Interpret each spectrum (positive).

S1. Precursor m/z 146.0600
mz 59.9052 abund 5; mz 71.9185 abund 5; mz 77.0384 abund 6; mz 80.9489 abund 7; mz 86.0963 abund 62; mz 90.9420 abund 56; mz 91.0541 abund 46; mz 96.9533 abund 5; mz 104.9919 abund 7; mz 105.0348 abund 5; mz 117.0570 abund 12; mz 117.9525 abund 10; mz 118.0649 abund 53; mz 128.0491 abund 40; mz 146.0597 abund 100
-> Ion formula C9H8NO+; adduct and structure open. A better scan would help confirm this. Elutes at 109 s.
Assigned peaks: 77.0384 C6H5+ (C3H3NO lost); 91.0541 C7H7+ (C2HNO lost); 117.0570 C8H7N+•; 118.0649 C8H8N+ (CO lost); 128.0491 C9H6N+ (H2O lost); 146.0597 C9H8NO+ precursor

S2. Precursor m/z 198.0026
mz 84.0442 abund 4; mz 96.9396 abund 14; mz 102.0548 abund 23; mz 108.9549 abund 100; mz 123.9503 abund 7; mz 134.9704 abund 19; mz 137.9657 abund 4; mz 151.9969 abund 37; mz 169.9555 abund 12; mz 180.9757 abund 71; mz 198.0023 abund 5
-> Reads as inorganic or metal-containing ion. Elutes at 111 s.

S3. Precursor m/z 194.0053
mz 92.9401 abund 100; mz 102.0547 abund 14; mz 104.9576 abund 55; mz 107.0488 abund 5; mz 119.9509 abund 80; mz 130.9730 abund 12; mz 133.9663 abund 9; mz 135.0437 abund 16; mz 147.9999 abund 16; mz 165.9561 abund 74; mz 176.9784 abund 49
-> Reads as inorganic or metal-containing ion. Elutes at 111 s.

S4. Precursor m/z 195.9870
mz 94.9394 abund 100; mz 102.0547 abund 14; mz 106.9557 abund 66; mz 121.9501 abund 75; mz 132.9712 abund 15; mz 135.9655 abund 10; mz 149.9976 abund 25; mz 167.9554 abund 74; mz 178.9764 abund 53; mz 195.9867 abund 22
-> Reads as inorganic or metal-containing ion. Elutes at 113 s.

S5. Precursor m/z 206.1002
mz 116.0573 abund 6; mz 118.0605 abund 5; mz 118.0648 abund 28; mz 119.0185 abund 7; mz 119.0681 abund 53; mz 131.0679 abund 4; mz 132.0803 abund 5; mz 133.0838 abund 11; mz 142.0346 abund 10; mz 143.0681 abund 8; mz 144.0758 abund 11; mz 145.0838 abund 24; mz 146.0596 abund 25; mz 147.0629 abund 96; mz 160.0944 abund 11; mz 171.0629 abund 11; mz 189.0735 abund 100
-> Ion formula probably C11H13N2O2+. The selected precursor is its M+1 isotope peak. Elutes at 113 s.

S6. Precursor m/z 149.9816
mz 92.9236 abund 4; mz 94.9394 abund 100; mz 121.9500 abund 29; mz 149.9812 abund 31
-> Reads as inorganic or metal-containing ion. Elutes at 113 s.

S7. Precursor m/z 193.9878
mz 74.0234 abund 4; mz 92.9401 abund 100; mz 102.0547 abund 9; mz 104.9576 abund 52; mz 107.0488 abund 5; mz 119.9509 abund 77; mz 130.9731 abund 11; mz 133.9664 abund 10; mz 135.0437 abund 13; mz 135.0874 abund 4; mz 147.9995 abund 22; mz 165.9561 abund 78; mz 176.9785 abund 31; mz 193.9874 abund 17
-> Reads as inorganic or metal-containing ion. Elutes at 113 s.

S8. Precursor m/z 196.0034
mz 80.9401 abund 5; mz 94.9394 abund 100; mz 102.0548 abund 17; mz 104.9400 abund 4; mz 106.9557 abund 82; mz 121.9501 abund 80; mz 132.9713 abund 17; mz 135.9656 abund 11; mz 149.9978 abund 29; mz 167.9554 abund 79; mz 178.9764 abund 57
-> Reads as inorganic or metal-containing ion. Elutes at 114 s.

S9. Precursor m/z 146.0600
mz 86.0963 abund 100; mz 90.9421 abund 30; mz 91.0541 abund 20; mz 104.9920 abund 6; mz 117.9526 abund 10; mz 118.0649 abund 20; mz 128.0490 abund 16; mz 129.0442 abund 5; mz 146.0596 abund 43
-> Ion formula C9H8NO+; adduct and structure open. May be an in-source fragment. Some main peaks are unassigned, so the spectrum may be mixed. Elutes at 114 s.

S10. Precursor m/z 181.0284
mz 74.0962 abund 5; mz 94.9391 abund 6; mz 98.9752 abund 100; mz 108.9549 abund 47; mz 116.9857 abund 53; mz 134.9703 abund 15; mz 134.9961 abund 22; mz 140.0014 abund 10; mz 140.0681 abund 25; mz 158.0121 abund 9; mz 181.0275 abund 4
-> Likely calcium adduct ion: CaC6H9N2O2+. A better scan would help confirm this. Elutes at 115 s.

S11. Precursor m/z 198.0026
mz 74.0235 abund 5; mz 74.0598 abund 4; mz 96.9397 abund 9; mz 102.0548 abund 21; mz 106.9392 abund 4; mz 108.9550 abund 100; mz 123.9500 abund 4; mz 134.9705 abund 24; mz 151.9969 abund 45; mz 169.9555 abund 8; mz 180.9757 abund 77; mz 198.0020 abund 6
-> Reads as inorganic or metal-containing ion. Elutes at 116 s.

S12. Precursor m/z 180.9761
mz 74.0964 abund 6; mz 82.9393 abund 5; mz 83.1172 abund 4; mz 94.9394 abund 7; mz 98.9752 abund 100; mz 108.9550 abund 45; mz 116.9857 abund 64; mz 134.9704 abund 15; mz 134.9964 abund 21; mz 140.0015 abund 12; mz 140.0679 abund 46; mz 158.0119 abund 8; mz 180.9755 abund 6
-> Reads as inorganic or metal-containing ion. A better scan would help confirm this. Elutes at 116 s.

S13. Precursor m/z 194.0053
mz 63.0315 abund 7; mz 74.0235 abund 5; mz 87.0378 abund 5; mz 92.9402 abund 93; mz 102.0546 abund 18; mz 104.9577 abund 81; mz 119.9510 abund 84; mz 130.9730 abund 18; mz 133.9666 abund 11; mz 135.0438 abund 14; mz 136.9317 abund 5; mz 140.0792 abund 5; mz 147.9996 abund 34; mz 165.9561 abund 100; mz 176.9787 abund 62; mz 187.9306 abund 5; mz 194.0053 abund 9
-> Reads as inorganic or metal-containing ion. Elutes at 116 s.

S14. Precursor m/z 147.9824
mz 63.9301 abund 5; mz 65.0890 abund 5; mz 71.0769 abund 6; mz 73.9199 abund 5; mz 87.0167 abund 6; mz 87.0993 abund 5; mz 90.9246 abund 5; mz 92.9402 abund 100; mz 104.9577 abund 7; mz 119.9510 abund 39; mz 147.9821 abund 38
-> Likely iron adduct ion: FeC4H7NNa+. Elutes at 117 s.

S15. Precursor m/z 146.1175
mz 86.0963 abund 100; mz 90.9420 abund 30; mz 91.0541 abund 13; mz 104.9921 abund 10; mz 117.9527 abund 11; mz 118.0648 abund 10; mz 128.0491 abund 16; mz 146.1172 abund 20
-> Ion formula C7H16NO2+; adduct and structure open. A better scan would help confirm this. Elutes at 117 s.
Assigned peaks: 86.0963 C5H12N+ (C2H4O2 lost); 146.1172 C7H16NO2+ precursor

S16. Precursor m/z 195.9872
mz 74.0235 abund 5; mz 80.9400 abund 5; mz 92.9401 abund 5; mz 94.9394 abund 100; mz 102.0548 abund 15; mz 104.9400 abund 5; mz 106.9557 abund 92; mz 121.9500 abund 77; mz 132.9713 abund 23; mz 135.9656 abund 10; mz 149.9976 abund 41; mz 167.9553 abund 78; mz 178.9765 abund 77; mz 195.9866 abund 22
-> Reads as inorganic or metal-containing ion. Elutes at 118 s.

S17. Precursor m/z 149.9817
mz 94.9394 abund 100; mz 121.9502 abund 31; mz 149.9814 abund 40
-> Reads as inorganic or metal-containing ion. Elutes at 118 s.

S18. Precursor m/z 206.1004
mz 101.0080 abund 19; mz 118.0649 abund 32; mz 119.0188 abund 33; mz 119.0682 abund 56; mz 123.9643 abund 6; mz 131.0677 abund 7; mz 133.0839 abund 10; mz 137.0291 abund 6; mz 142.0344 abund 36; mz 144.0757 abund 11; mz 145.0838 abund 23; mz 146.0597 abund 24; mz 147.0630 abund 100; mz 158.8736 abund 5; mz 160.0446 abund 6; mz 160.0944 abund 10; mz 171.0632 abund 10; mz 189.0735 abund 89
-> Ion formula C11H13N2O2+; adduct and structure open. The selected precursor is its M+1 isotope peak. Elutes at 118 s.

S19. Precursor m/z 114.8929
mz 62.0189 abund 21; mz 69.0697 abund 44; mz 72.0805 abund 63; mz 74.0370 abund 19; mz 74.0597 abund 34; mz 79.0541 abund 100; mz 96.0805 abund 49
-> No annotation. Elutes at 119 s.

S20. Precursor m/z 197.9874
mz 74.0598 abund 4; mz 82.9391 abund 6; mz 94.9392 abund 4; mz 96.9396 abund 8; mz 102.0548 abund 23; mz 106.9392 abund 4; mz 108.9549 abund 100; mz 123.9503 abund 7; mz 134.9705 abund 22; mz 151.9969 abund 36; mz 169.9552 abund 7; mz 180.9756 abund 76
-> Reads as inorganic or metal-containing ion. Elutes at 119 s.

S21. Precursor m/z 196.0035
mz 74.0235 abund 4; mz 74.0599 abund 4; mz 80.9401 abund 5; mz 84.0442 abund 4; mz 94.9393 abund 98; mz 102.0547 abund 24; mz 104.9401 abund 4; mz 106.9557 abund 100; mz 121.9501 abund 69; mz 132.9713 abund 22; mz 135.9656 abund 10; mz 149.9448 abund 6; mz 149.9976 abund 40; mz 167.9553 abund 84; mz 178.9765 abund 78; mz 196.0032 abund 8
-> Reads as inorganic or metal-containing ion. Elutes at 120 s.

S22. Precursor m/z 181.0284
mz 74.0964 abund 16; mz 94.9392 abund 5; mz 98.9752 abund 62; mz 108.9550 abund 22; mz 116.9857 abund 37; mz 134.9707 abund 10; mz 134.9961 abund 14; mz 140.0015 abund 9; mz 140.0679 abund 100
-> Likely calcium adduct ion: CaC6H9N2O2+. A better scan would help confirm this. Elutes at 120 s.

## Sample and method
Instrument: Thermo Fusion
Method: positive ion mode
Run type: standard
Material: metabolite standards
Project: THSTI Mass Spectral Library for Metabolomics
Tags: metabolomics, standards
